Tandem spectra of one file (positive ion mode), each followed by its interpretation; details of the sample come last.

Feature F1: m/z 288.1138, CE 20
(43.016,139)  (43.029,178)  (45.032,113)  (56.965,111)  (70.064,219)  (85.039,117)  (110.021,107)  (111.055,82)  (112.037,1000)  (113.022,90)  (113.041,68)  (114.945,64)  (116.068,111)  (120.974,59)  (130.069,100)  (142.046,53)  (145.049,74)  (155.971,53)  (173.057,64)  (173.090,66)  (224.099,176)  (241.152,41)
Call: Small ions: 116.068 C5H10NO2+, 111.055 C5H7N2O+, 85.039 C3H5N2O+, 70.064 C4H8N+, 45.032 C2H5O+, 43.016 C2H3O+. Commonly read as 70.064 (proline immonium), though other structures fit. The spectrum may be mixed. Eluted at 2.6 min.

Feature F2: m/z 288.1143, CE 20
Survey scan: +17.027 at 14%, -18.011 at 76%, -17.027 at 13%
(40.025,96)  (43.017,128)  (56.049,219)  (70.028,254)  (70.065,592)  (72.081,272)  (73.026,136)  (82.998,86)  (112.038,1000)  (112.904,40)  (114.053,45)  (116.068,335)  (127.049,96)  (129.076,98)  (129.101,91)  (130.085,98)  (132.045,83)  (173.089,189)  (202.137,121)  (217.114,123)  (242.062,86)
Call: Small ions: 116.068 C5H10NO2+, 72.081 C4H10N+, 70.065 C4H8N+, 70.028 C3H4NO+, 56.049 C3H6N+, 43.017 C2H3O+. Commonly read as 70.065 (proline immonium), though other structures fit. Eluted at 2.6 min.

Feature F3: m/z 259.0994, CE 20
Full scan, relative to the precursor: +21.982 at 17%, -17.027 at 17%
(55.017,489) [C3H3O+]  (56.967,208)  (57.032,443) [C3H5O+]  (67.036,140)  (86.095,230) [C5H12N+ loss of C4H3N3O5]  (96.054,230) [C4H6N3+ loss of C5H9NO5]  (101.065,174)  (109.076,145) [C6H9N2+ loss of C3H6N2O5]  (110.033,1000) [C4H4N3O+ loss of C5H11NO4]  (124.046,174)  (127.058,272)  (128.043,298)  (147.071,251)  (177.065,179)  (178.027,153)  (178.079,221) [C5H12N3O4+ loss of C4H3NO]  (188.041,174)  (214.120,60)  (214.142,77)  (242.079,136) [C9H12N3O5+ loss of NH3]
Call: [M+H]+ of C9H14N4O5; best candidate, uncertain: Acadesine, NC(=O)c1ncn(C2OC(CO)C(O)C2O)c1N. This scan alone may not settle the call. Estimated probability 0.55. Eluted at 2.6 min.
Ranked candidates for C9H14N4O5 [M+H]+: Acadesine, NC(=O)c1ncn(C2OC(CO)C(O)C2O)c1N 0.55; NC(=O)c1c(N)ncn1C1OC(CO)C(O)C1O 0.03; something else 0.42

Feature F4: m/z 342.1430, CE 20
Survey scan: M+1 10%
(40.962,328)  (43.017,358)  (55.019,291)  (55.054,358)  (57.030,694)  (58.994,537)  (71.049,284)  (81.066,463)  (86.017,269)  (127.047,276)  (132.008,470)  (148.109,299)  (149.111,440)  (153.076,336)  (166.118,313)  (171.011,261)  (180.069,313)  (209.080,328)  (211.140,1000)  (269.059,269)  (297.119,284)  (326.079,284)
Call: Small ions: 55.054 C4H7+, 55.019 C3H3O+, 43.017 C2H3O+. Eluted at 2.6 min.

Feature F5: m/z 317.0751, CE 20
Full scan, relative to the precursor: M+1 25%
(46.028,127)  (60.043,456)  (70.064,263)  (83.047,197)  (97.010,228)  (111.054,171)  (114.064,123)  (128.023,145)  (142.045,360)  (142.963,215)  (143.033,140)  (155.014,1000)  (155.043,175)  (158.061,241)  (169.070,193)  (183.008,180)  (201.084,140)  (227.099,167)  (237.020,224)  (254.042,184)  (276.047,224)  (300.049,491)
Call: Losses from the precursor: NH3 to 300.049. Small ions: 70.064 C4H8N+, 60.043 C2H6NO+. Commonly read as 70.064 (proline immonium), though other structures fit. Ranked ion formulas (unconfirmed): C10H18N2NaO6S+ (100% of fragment height). Eluted at 2.6 min.

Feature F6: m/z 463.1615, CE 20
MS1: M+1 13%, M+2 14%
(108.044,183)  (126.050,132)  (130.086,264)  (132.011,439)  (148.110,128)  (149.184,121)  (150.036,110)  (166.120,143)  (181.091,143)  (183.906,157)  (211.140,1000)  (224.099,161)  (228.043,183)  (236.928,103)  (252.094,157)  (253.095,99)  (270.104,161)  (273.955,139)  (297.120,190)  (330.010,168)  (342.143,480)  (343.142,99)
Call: Ranked ion formulas (unconfirmed): C21H27N4O6S+ (84% of fragment height). Eluted at 2.6 min.

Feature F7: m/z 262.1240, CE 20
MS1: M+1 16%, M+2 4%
(55.016,203)  (55.934,60)  (58.064,320) [C3H8N+]  (58.080,117)  (59.071,120)  (60.044,173) [C2H6NO+]  (60.080,644) [C3H10N+]  (68.049,153) [C4H6N+ loss of C7H14O6]  (71.932,40)  (85.027,1000) [C4H5O2+ loss of C7H15NO4]  (119.084,153) [C9H11+ loss of C2H9NO6]  (130.084,107)  (144.100,213) [C7H14NO2+ loss of C4H6O4]  (158.027,80)  (161.973,60)  (180.100,107) [C10H14NO2+ loss of CH6O4]  (203.052,100) [C8H11O6+ loss of C3H9N]  (218.137,137) [C10H20NO4+ loss of CO2]  (262.123,317)
Call: Best ion formula, uncertain: C11H20NO6+. This scan alone may not settle the call. Estimated probability 0.88. Eluted at 2.6 min.

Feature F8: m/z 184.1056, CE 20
(42.034,643) [C2H4N+ loss of C6H10N2O2]  (43.016,643)  (45.035,743)  (56.013,557) [C2H2NO+ loss of C6H12N2O]  (58.062,129)  (70.064,1000) [C4H8N+ loss of C4H6N2O2]  (98.912,129)  (119.949,129)  (123.090,600) [C7H11N2+ loss of CH3NO2]  (149.069,757) [C8H9N2O+ loss of H2O + NH3]  (167.077,357)  (174.787,129)
Call: Composition C8H14N3O2+; not identified further. This scan alone may not settle the call. Estimated probability 0.91. Eluted at 2.6 min.

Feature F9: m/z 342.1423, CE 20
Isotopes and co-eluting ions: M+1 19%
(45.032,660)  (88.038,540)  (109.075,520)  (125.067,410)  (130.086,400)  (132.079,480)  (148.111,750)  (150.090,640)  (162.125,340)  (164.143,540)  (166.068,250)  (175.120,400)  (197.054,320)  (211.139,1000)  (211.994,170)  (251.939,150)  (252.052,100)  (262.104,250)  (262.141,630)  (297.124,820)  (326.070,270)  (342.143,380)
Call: Losses from the precursor: CH3NO to 297.124. Small ions: 88.038 C3H6NO2+, 45.032 C2H5O+. Eluted at 2.6 min.

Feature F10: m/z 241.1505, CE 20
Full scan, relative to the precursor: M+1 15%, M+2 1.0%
(42.033,111) [C2H4N+ loss of C10H17NO3]  (45.032,32) [C2H5O+ loss of C10H16N2O2]  (55.056,26)  (58.064,642) [C3H8N+ loss of C9H13NO3]  (70.066,39) [C4H8N+ loss of C8H13NO3]  (84.079,67) [C5H10N+ loss of C7H11NO3]  (128.106,30) [C7H14NO+ loss of C5H7NO2]  (168.100,41) [C9H14NO2+ loss of C3H7NO]  (196.097,31) [C10H14NO3+ loss of C2H7N]  (241.151,1000) [C12H21N2O3+ precursor]
Call: Best ion formula, uncertain: C12H21N2O3+. Estimated probability 0.88. Eluted at 2.6 min.

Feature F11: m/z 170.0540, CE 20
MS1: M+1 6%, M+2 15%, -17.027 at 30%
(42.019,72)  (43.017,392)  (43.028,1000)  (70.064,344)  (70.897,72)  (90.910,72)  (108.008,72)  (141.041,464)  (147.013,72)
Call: Ranked ion formulas (unconfirmed): C6H8N3O3+ (81% of fragment height). Top candidate: [M+H]+ of C6H7N3O3. Assuming C6H8N3O3+: main product ions: 70.064 C4H8N+, 43.017 C2H3O+. Eluted at 2.6 min.

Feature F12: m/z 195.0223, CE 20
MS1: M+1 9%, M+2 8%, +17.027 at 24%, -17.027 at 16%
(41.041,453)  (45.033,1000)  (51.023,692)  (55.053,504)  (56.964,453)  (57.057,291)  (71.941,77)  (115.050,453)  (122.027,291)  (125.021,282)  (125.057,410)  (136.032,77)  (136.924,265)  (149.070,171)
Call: Ranked ion formulas (unconfirmed): C8H7N2O2S+ (45% of fragment height). Eluted at 2.6 min.

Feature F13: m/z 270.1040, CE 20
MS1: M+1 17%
(41.040,429) [C3H5+]  (43.018,429) [C2H3O+]  (43.052,521) [C3H7+]  (56.941,196)  (57.045,405) [C2H5N2+]  (70.029,417) [C3H4NO+]  (70.064,1000) [C4H8N+]  (71.067,264)  (74.004,239)  (99.054,270)  (110.057,307)  (110.099,264)  (121.040,356) [C6H5N2O+ loss of C3H12NNaO4]  (122.070,344)  (125.067,227) [C4H10N2NaO+ loss of C5H7NO4]  (139.059,203) [C4H11O5+ loss of C5H6N3Na]  (186.988,141)  (211.076,239)  (211.164,307)  (212.233,245)  (252.209,166)  (254.246,233)
Call: Best ion formula, uncertain: C9H17N3NaO5+. Another ion of the same compound would help confirm this. Estimated probability 0.82. Eluted at 2.6 min.

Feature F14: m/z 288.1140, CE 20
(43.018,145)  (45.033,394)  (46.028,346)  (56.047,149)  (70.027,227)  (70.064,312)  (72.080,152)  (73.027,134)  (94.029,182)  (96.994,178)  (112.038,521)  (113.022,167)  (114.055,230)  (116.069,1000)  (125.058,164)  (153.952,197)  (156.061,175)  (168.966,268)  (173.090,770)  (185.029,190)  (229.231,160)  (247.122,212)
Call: Small ions: 116.069 C5H10NO2+, 114.055 C5H8NO2+, 73.027 C3H5O2+, 72.080 C4H10N+, 70.064 C4H8N+, 70.027 C3H4NO+, 56.047 C3H6N+, 45.033 C2H5O+, 43.018 C2H3O+. Commonly read as 70.064 (proline immonium), though other structures fit. The spectrum may be mixed. Eluted at 2.6 min.

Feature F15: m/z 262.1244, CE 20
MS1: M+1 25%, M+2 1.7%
(41.039,119) [C3H5+]  (43.020,141)  (44.050,115) [C2H6N+]  (45.032,161) [C2H5O+]  (45.056,217)  (57.032,143) [C3H5O+]  (59.072,491)  (60.079,1000) [C3H10N+]  (85.027,714) [C4H5O2+ loss of C7H15NO4]  (96.895,83)  (109.060,97)  (130.085,95) [C6H12NO2+ loss of C5H8O4]  (142.936,85)  (144.101,159) [C7H14NO2+ loss of C4H6O4]  (149.010,97)  (154.121,93) [C9H16NO+ loss of C2H4O5]  (155.034,165)  (158.029,85)  (164.033,105) [C8H6NO3+ loss of C3H14O3]  (180.081,91)  (200.200,99)  (262.125,545) [C11H20NO6+ precursor]
Call: Best ion formula, uncertain: C11H20NO6+. This scan alone may not settle the call. Estimated probability 0.88. Eluted at 2.6 min.

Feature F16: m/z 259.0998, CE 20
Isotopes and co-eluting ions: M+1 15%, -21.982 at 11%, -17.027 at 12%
(42.034,323) [C2H4N+]  (43.019,405) [C2H3O+]  (45.035,200)  (55.017,349) [C3H3O+]  (55.041,308)  (56.048,261) [C3H6N+]  (57.032,605) [C3H5O+]  (67.044,210)  (68.048,344) [C4H6N+ loss of C5H9N3O5]  (105.041,190)  (110.032,1000)  (124.044,246)  (127.029,190)  (127.061,477) [C4H7N4O+ loss of C5H8O4]  (130.049,277) [C5H8NO3+ loss of C4H7N3O2]  (152.041,267)  (162.051,200) [C4H8N3O4+ loss of C5H7NO]  (168.098,179)  (192.066,200)  (212.050,179)  (213.124,174)  (215.169,272)
Call: [M+H]+ of C9H14N4O5; best candidate, uncertain: Acadesine, NC(=O)c1ncn(C2OC(CO)C(O)C2O)c1N. This scan alone may not settle the call. Estimated probability 0.56. Eluted at 2.6 min.
Ranked candidates for C9H14N4O5 [M+H]+: Acadesine, NC(=O)c1ncn(C2OC(CO)C(O)C2O)c1N 0.56; NC(=O)c1c(N)ncn1C1OC(CO)C(O)C1O 0.03; something else 0.41

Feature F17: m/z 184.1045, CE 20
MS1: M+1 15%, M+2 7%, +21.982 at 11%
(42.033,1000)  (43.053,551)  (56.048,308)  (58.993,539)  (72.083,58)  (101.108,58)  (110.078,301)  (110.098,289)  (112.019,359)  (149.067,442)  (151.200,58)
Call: Losses from the precursor: H2O + NH3 to 149.067. Small ions: 101.108 C5H13N2+, 56.048 C3H6N+, 43.053 C3H7+, 42.033 C2H4N+. Eluted at 2.6 min.

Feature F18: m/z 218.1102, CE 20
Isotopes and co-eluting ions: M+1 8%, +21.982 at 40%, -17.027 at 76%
(43.017,339) [C2H3O+ loss of C6H13N3O3]  (43.053,95) [C3H7+ loss of C5H9N3O4]  (45.036,160)  (46.065,400) [C2H8N+ loss of C6H8N2O4]  (56.048,126) [C3H6N+ loss of C5H10N2O4]  (61.040,97)  (67.053,56) [C5H7+ loss of C3H9N3O4]  (70.064,1000) [C4H8N+ loss of C4H8N2O4]  (71.048,212)  (71.060,97) [C3H7N2+ loss of C5H9NO4]  (72.079,144) [C4H10N+ loss of C4H6N2O4]  (113.068,140)  (114.056,230)  (119.035,120) [C4H7O4+ loss of C4H9N3]  (121.048,90) [C4H9O4+ loss of C4H7N3]  (136.064,106)  (148.059,334) [C5H10NO4+ loss of C3H6N2]  (159.074,196) [C6H11N2O3+ from *C(CCCNC(N)=O)C(=O)O]  (201.081,54)
Call: Likely Acetylcitrulline, CC(=O)NC(CCCNC(N)=O)C(=O)O (C8H15N3O4, [M+H]+). Estimated probability 0.71. Eluted at 2.6 min.
Ranked candidates for C8H15N3O4 [M+H]+: Acetylcitrulline, CC(=O)NC(CCCNC(N)=O)C(=O)O 0.71; something else 0.29

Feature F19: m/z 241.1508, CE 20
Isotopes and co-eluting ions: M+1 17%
(42.034,61) [C2H4N+ loss of C10H17NO3]  (58.064,680) [C3H8N+ loss of C9H13NO3]  (70.065,51) [C4H8N+ loss of C8H13NO3]  (84.079,75) [C5H10N+ loss of C7H11NO3]  (128.104,50)  (241.151,1000) [C12H21N2O3+ precursor]
Call: Best ion formula, uncertain: C12H21N2O3+. Estimated probability 0.88. Eluted at 2.6 min.

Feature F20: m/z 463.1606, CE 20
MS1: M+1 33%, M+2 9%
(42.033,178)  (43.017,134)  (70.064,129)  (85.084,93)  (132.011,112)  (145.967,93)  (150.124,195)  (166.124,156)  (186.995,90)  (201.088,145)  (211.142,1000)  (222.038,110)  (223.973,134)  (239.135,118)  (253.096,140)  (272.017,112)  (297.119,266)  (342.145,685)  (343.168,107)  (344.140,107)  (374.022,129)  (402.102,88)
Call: Small ions: 70.064 C4H8N+, 43.017 C2H3O+, 42.033 C2H4N+. Ranked ion formulas (unconfirmed): C21H27N4O6S+ (87% of fragment height). Eluted at 2.6 min.

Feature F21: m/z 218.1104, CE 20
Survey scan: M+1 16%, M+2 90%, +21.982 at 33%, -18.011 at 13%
(43.017,207) [C2H3O+ loss of C6H13N3O3]  (43.029,131)  (43.053,271) [C3H7+ loss of C5H9N3O4]  (44.048,121) [C2H6N+ loss of C6H10N2O4]  (46.065,78) [C2H8N+ loss of C6H8N2O4]  (48.973,86)  (55.934,86)  (65.040,83) [C5H5+ loss of C3H11N3O4]  (68.962,100)  (70.064,1000) [C4H8N+ loss of C4H8N2O4]  (70.957,114)  (71.049,78) [C4H7O+ loss of C4H9N3O3]  (71.059,124) [C3H7N2+ loss of C5H9NO4]  (113.069,169) [C5H9N2O+ loss of C3H7NO3]  (114.053,100) [C5H8NO2+ loss of C3H8N2O2]  (119.033,173) [C4H7O4+ loss of C4H9N3]  (121.049,159) [C4H9O4+ loss of C4H7N3]  (127.084,74) [C6H11N2O+ loss of C2H5NO3]  (148.059,276) [C5H10NO4+ loss of C3H6N2]  (160.061,190) [C6H10NO4+ loss of C2H6N2]  (175.061,121)  (202.115,88)
Call: [M+H]+ of C8H15N3O4; best candidate, uncertain: Acetylcitrulline, CC(=O)NC(CCCNC(N)=O)C(=O)O. This scan alone may not settle the call. Estimated probability 0.68. Eluted at 2.6 min.
Ranked candidates for C8H15N3O4 [M+H]+: Acetylcitrulline, CC(=O)NC(CCCNC(N)=O)C(=O)O 0.68; something else 0.32

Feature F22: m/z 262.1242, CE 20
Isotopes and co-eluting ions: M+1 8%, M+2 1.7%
(41.988,150)  (45.057,116)  (54.034,150) [C3H4N+]  (55.017,123) [C3H3O+]  (58.065,329) [C3H8N+]  (59.072,934)  (60.080,1000) [C3H10N+]  (72.937,156)  (85.028,694) [C4H5O2+ loss of C7H15NO4]  (86.032,130)  (104.043,153)  (114.965,133)  (129.035,176)  (133.048,203) [C5H9O4+ loss of C6H11NO2]  (143.015,256)  (143.089,130)  (159.072,186)  (162.109,126)  (185.042,120) [C8H9O5+ loss of C3H11NO]  (216.117,116)  (228.083,133) [C10H14NO5+ loss of CH6O]  (262.126,213) [C11H20NO6+ precursor]
Call: Best ion formula, uncertain: C11H20NO6+. This scan alone may not settle the call. Estimated probability 0.88. Eluted at 2.6 min.

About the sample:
Species: Homo sapiens
Instrument: Bruker TIMS tof MS
Material: urine
Extract: untreated raw urine
Sample: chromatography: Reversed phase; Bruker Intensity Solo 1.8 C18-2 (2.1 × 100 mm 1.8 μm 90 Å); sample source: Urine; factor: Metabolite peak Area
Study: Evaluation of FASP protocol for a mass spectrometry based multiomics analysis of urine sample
